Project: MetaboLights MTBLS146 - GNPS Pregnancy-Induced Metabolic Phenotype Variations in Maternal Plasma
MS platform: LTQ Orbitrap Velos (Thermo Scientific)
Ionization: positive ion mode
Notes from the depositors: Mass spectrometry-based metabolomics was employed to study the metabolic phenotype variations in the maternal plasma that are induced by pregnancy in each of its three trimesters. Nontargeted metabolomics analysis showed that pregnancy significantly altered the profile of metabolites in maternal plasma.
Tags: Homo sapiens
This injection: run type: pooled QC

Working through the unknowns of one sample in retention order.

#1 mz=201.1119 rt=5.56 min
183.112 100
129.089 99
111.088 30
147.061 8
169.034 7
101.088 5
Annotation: Ion formula probably C10H17O4+. A better scan would help confirm this. Some main peaks are unassigned, so the spectrum may be mixed.

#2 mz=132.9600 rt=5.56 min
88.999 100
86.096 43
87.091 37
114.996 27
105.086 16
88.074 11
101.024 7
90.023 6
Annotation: Reads as inorganic or metal-containing ion. A better scan would help confirm this.

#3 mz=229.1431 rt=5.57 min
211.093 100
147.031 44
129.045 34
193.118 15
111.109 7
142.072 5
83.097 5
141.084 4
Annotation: Ion formula probably C12H21O4+. A better scan would help confirm this. Some main peaks are unassigned, so the spectrum may be mixed.

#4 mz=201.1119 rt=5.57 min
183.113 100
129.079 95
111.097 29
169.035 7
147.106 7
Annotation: Ion formula probably C10H17O4+. A better scan would help confirm this. Some main peaks are unassigned, so the spectrum may be mixed.

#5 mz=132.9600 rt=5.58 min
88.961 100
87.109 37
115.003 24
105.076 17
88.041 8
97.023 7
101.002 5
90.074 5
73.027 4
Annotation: Reads as inorganic or metal-containing ion. A better scan would help confirm this.

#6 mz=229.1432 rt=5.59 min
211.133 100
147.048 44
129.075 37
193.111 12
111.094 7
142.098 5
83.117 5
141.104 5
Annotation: Ion formula probably C12H21O4+. A better scan would help confirm this.
Fragment ions: m/z 211.133 C12H19O3+

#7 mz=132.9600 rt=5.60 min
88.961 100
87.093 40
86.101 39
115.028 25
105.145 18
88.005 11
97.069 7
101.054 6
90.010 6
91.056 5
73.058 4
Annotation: Reads as inorganic or metal-containing ion. A better scan would help confirm this.

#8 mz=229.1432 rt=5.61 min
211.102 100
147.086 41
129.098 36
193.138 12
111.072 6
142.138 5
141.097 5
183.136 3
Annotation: Ion formula probably C12H21O4+. A better scan would help confirm this. Some main peaks are unassigned, so the spectrum may be mixed.

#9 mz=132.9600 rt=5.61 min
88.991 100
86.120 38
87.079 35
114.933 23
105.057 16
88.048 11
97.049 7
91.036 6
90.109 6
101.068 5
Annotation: Reads as inorganic or metal-containing ion. A better scan would help confirm this.

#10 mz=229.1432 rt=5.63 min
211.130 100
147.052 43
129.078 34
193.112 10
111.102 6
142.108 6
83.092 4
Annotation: Ion formula probably C12H21O4+. A better scan would help confirm this.

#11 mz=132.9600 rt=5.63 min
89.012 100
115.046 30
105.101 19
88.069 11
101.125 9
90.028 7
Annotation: Reads as inorganic or metal-containing ion. A better scan would help confirm this.

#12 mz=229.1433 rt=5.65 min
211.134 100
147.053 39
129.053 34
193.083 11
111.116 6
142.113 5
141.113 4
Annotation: Ion formula probably C12H21O4+. A better scan would help confirm this.
Fragment ions: m/z 111.116 C8H15+; m/z 211.134 C12H19O3+

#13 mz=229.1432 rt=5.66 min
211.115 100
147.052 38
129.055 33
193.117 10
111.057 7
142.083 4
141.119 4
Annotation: Ion formula probably C12H21O4+. A better scan would help confirm this. Some main peaks are unassigned, so the spectrum may be mixed.

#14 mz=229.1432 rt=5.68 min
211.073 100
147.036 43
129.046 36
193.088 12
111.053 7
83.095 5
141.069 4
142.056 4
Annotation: Ion formula probably C12H21O4+. A better scan would help confirm this. Some main peaks are unassigned, so the spectrum may be mixed.

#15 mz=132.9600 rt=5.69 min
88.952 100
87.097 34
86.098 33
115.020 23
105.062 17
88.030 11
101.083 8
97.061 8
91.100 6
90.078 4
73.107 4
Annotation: Reads as inorganic or metal-containing ion. A better scan would help confirm this.

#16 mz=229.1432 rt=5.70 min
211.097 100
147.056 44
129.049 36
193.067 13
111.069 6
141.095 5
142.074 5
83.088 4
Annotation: Ion formula C12H21O4+; adduct and structure open. A better scan would help confirm this. Some main peaks are unassigned, so the spectrum may be mixed.

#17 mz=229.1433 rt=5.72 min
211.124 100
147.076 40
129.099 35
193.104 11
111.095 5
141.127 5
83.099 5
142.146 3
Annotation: Ion formula probably C12H21O4+. A better scan would help confirm this. Some main peaks are unassigned, so the spectrum may be mixed.

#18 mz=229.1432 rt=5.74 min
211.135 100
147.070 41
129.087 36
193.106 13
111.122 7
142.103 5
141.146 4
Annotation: Ion formula probably C12H21O4+. A better scan would help confirm this.

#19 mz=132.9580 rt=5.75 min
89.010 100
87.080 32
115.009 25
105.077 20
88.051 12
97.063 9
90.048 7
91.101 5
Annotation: Reads as inorganic or metal-containing ion. A better scan would help confirm this.

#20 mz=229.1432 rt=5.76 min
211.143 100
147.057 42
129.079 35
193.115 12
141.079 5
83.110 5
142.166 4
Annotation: Ion formula probably C12H21O4+. A better scan would help confirm this. Some main peaks are unassigned, so the spectrum may be mixed.

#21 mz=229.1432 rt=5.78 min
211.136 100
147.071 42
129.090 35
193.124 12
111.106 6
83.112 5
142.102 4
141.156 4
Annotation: Ion formula C12H21O4+; adduct and structure open. A better scan would help confirm this.

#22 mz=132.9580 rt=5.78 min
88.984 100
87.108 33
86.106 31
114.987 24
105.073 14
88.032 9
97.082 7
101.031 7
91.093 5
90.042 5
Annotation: Reads as inorganic or metal-containing ion. A better scan would help confirm this.
